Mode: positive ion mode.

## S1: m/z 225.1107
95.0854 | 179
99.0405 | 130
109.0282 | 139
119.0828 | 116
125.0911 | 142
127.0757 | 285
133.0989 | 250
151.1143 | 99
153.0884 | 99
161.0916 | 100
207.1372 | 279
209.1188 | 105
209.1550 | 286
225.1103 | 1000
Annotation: Ion formula probably C12H17O4+. This scan alone may not settle the call. tR 214 s.

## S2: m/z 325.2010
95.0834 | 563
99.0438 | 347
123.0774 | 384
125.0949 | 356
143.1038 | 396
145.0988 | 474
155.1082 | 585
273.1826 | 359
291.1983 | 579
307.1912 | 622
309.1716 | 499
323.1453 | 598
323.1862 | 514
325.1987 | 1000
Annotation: Ion formula probably C18H29O5+. tR 214 s.

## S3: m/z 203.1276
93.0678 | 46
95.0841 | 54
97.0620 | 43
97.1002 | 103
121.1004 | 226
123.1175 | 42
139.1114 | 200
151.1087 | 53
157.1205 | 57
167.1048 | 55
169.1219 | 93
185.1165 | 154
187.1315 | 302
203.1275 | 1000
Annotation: Composition C10H19O4+; not identified further. tR 215 s.

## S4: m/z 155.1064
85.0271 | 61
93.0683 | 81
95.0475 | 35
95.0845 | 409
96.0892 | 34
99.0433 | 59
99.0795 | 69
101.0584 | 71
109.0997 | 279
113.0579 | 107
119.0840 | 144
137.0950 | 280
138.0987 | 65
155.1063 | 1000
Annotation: Ion C9H15O2+, likely [M+H]+ of C9H14O2; structure open. This scan alone may not settle the call. Confidence 0.92. tR 217 s.
Peaks:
  155.1063 C9H15O2+ (precursor)
  137.0950 C9H13O+ loss of H2O
  101.0584 C5H9O2+ loss of C4H6
  99.0795 C6H11O+ loss of C3H4O
  99.0433 C5H7O2+ loss of C4H8
  95.0845 C7H11+ loss of C2H4O2
  85.0271 C4H5O2+ loss of C5H10
Structure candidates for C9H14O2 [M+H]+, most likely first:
  Octahydrocoumarin, trans-(-)-, O=C1CCC2CCCCC2O1: 0.30
  5-pent-1-enyloxolan-2-one, CCCC=CC1CCC(=O)O1: 0.16
  5-(3-methylbut-1-enyl)oxolan-2-one, CC(C)C=CC1CCC(=O)O1: 0.04
  5-(2,2-dimethylcyclopropyl)oxolan-2-one, CC1(C)CC1C1CCC(=O)O1: 0.03
  other: 0.47

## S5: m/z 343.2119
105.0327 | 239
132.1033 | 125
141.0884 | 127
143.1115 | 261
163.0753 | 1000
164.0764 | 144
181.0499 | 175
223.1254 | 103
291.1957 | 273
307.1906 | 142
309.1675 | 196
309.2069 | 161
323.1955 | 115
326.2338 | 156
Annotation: Ion formula probably C18H31O6+. This ion alone may not settle the call. Confidence 0.51. tR 220 s.
Peaks:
  309.1675 C17H25O5+ loss of CH6O
  307.1906 C18H27O4+ loss of 2 H2O
  181.0499 C9H9O4+
  163.0753 C10H11O2+
  105.0327 C7H5O+

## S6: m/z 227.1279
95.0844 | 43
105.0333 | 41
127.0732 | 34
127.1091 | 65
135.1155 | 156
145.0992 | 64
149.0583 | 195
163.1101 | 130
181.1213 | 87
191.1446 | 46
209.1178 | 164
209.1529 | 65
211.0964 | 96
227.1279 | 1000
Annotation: Ion C12H19O4+, likely [M+H]+ of C12H18O4; structure open. Confidence 0.89. tR 225 s.
Peaks:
  227.1279 C12H19O4+ (precursor)
  211.0964 C11H15O4+ loss of CH4
  181.1213 C11H17O2+ loss of CH2O2
  163.1101 C11H15O+ loss of CH2O2 + H2O
  149.0583 C9H9O2+ loss of C3H10O2
  135.1155 C10H15+ loss of C2H4O4
  105.0333 C7H5O+
  95.0844 C7H11+

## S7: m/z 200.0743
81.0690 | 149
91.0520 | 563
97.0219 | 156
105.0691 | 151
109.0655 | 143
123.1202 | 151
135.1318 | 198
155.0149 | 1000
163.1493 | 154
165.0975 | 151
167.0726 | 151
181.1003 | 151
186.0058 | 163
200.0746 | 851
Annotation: Ion formula probably C9H14NO2S+. Some main peaks are unassigned, so the spectrum may be mixed. tR 230 s.

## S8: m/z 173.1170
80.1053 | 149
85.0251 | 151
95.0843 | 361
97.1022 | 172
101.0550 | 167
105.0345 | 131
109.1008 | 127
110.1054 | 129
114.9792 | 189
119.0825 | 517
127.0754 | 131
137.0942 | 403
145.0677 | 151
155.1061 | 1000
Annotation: Ion C9H17O3+, likely [M+H]+ of C9H16O3; structure open. tR 230 s.

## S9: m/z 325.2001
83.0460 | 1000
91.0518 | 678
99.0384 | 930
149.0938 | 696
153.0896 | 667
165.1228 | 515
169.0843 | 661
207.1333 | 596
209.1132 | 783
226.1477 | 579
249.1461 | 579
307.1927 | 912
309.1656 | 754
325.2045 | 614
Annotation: Ion formula probably C18H29O5+. This scan alone may not settle the call. Some main peaks are unassigned, so the spectrum may be mixed. tR 234 s.

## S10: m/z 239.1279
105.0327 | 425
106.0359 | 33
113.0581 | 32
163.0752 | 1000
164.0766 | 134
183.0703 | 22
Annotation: Ion C13H19O4+, likely [M+H]+ of C13H18O4; structure open. Likely class: Benzene and substituted derivatives. This scan alone may not settle the call. Confidence 0.93. tR 241 s.
Peaks:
  163.0752 C10H11O2+ loss of C3H8O2
  105.0327 C7H5O+
Structure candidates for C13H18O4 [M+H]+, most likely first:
  1-(2-hydroxypropoxy)propan-2-yl benzoate, CC(O)COCC(C)OC(=O)c1ccccc1: 0.17
  1-(1-hydroxypropan-2-yloxy)propan-2-yl benzoate, CC(CO)OCC(C)OC(=O)c1ccccc1: 0.08
  2-(2-hydroxypropoxy)propyl benzoate, CC(O)COC(C)COC(=O)c1ccccc1: 0.08
  3-(3-hydroxypropoxy)propyl benzoate, O=C(OCCCOCCCO)c1ccccc1: 0.05
  2-(1-hydroxypropan-2-yloxy)propyl benzoate, CC(CO)OC(C)COC(=O)c1ccccc1: 0.04
  other: 0.58

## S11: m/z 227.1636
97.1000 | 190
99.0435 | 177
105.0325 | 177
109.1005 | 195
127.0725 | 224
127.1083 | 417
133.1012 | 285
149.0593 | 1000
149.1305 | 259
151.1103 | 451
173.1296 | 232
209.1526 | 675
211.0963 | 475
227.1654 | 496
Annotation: Composition C13H23O3+; not identified further. This scan alone may not settle the call. Some main peaks are unassigned, so the spectrum may be mixed. tR 260 s.

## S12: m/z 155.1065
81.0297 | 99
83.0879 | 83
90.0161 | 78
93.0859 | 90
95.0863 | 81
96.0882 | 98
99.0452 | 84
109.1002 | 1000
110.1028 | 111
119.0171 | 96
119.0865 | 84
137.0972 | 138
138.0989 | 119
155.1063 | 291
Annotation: Ion C9H15O2+, likely [M+H]+ of C9H14O2; structure open. This scan alone may not settle the call. Confidence 0.91. tR 264 s.
Peaks:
  155.1063 C9H15O2+ (precursor)
  109.1002 C8H13+ loss of CH2O2
Structure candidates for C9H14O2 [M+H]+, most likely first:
  4-methyl-2-propan-2-yl-2,3-dihydropyran-6-one, CC1=CC(=O)OC(C(C)C)C1: 0.34
  2-nonen-4-olide, CCCCCC1C=CC(=O)O1: 0.14
  2-butan-2-yl-2,3-dihydropyran-6-one, CCC(C)C1CC=CC(=O)O1: 0.03
  2-butyl-3-methyl-2H-furan-5-one, CCCCC1OC(=O)C=C1C: 0.03
  2-(3-methylcyclohexen-1-yl)acetic acid, CC1C=C(CC(=O)O)CCC1: 0.03
  other: 0.43

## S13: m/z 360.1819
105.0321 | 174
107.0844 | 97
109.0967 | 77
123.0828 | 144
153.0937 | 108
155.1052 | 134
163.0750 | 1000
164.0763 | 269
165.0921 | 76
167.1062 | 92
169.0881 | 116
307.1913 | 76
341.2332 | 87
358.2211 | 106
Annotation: Ion formula probably C20H26NO5+. Confidence 0.65. tR 265 s.
Peaks:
  169.0881 C12H11N+•
  167.1062 C10H15O2+
  163.0750 C10H11O2+
  155.1052 C9H15O2+
  107.0844 C8H11+
  105.0321 C7H5O+
Structure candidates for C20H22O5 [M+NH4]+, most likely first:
  Di(propylene glycol) dibenzoate, CC(COCC(C)OC(=O)c1ccccc1)OC(=O)c1ccccc1: 0.28
  2-(2-benzoyloxypropoxy)propyl benzoate, CC(COC(=O)c1ccccc1)OCC(C)OC(=O)c1ccccc1: 0.03
  other: 0.69

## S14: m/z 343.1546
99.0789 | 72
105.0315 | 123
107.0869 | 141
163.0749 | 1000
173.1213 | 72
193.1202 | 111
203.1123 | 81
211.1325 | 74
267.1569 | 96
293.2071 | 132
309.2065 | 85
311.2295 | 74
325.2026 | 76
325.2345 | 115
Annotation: Tentatively Di(propylene glycol) dibenzoate, CC(COCC(C)OC(=O)c1ccccc1)OC(=O)c1ccccc1 or a related isomer (C20H22O5, [M+H]+). Confidence 0.68. tR 268 s.
Peaks:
  211.1325 C12H19O3+
  163.0749 C10H11O2+
Structure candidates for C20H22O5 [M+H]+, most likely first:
  Di(propylene glycol) dibenzoate, CC(COCC(C)OC(=O)c1ccccc1)OC(=O)c1ccccc1: 0.43
  2-(2-benzoyloxypropoxy)propyl benzoate, CC(COC(=O)c1ccccc1)OCC(C)OC(=O)c1ccccc1: 0.07
  other: 0.50

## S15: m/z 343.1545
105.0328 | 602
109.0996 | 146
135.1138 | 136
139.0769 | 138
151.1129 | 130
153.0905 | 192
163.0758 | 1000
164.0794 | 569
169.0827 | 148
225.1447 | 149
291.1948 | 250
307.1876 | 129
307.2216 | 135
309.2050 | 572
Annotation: Composition C20H23O5+; not identified further. Some main peaks are unassigned, so the spectrum may be mixed. tR 275 s.

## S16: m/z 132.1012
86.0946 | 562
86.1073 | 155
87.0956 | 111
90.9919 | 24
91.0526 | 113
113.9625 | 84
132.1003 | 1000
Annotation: Ion formula probably C6H14NO2+. This scan alone may not settle the call. tR 275 s.

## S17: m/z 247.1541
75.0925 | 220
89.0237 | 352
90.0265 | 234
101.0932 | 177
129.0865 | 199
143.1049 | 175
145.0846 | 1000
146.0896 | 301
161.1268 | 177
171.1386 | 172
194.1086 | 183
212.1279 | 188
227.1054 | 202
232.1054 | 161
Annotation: Ion formula probably C12H23O5+. Some main peaks are unassigned, so the spectrum may be mixed. tR 291 s.

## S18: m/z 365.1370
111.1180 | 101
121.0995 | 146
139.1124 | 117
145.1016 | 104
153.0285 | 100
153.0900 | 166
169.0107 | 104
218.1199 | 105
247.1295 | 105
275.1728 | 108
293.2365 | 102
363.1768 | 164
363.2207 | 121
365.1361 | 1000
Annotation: Composition C20H22NaO5+; not identified further. This ion alone may not settle the call. tR 297 s.

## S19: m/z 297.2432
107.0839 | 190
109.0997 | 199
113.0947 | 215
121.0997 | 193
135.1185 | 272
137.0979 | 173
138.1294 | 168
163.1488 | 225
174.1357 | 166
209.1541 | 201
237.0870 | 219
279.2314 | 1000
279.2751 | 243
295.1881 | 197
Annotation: Composition C18H33O3+; not identified further. Some main peaks are unassigned, so the spectrum may be mixed. tR 297 s.

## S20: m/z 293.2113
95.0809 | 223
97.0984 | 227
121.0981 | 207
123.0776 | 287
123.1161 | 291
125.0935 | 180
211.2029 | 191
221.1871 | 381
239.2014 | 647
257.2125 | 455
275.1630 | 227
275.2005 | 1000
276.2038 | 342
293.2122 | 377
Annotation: Composition C18H29O3+; not identified further. Some main peaks are unassigned, so the spectrum may be mixed. tR 299 s.

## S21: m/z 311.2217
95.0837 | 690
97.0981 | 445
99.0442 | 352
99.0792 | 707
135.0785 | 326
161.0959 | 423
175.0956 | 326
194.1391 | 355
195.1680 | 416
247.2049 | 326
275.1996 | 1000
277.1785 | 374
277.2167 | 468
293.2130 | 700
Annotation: Mass differences fit 2 H2O to 275.1996, CH2O2 + H2O to 247.2049. Fragments with one fitting formula: 99.0442 C5H7O2+. Formula: undetermined. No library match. tR 302 s.

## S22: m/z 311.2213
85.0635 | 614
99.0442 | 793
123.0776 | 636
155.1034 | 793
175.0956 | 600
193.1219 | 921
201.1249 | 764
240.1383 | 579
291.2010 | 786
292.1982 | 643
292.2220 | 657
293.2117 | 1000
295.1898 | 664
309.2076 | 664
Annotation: Ion formula probably C18H31O4+. Some main peaks are unassigned, so the spectrum may be mixed. tR 304 s.

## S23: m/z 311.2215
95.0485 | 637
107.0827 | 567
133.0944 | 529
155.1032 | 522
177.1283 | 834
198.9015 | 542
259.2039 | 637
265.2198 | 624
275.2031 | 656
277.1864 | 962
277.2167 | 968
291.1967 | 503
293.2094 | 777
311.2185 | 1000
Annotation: Ion formula probably C18H31O4+. Some main peaks are unassigned, so the spectrum may be mixed. tR 307 s.

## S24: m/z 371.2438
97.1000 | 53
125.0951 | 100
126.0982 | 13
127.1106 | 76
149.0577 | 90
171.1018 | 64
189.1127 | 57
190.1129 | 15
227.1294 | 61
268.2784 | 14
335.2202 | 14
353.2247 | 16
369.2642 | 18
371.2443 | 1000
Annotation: Mass differences fit 2 H2O to 335.2202. Fragments with one fitting formula: 171.1018 C9H15O3+, 97.1000 C7H13+. Formula: undetermined. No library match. tR 337 s.

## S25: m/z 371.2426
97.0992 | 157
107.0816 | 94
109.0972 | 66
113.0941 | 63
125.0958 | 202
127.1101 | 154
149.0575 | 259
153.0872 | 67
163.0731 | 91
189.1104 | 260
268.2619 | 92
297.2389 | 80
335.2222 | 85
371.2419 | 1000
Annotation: Ion formula probably C20H35O6+. This scan alone may not settle the call. tR 339 s.

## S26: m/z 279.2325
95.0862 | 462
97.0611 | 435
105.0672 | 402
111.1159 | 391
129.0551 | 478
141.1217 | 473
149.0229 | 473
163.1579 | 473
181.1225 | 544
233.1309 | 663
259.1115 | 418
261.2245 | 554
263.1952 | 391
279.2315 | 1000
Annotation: Ion formula probably C18H31O2+. Some main peaks are unassigned, so the spectrum may be mixed. tR 345 s.

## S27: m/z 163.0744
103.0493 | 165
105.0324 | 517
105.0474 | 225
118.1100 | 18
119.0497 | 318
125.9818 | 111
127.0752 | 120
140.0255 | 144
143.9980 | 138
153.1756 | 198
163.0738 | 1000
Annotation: Composition C10H11O2+; not identified further. This scan alone may not settle the call. tR 346 s.

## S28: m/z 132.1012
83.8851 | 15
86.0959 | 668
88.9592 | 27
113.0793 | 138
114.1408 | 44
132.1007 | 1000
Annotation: Tentatively Leucine, CC(C)CC(N)C(=O)O or a related isomer (C6H13NO2, [M+H]+). This scan alone may not settle the call. Confidence 0.51. tR 351 s.
Peaks:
  132.1007 C6H14NO2+ (precursor)
  86.0959 C5H12N+ loss of CH2O2
Structure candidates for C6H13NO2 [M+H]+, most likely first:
  Leucine, CC(C)CC(N)C(=O)O: 0.51
  Isoleucine, CCC(C)C(N)C(=O)O: 0.06
  other: 0.43

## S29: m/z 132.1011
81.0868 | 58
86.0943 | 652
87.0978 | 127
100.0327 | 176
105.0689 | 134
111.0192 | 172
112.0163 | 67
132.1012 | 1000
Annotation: Mass differences fit CH2O2 to 86.0943. Formula: undetermined. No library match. tR 351 s.

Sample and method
Organism or sample type: Homo sapiens
Mass spectrometer: maXis
Preparation in this study: Swab samples analyzed by LC-MS on a C18 column in positive mode, maXis instrument.
Run details: material: skin swab, nose; method: C18 column, positive mode, maXis
Dataset: Surferbiome London
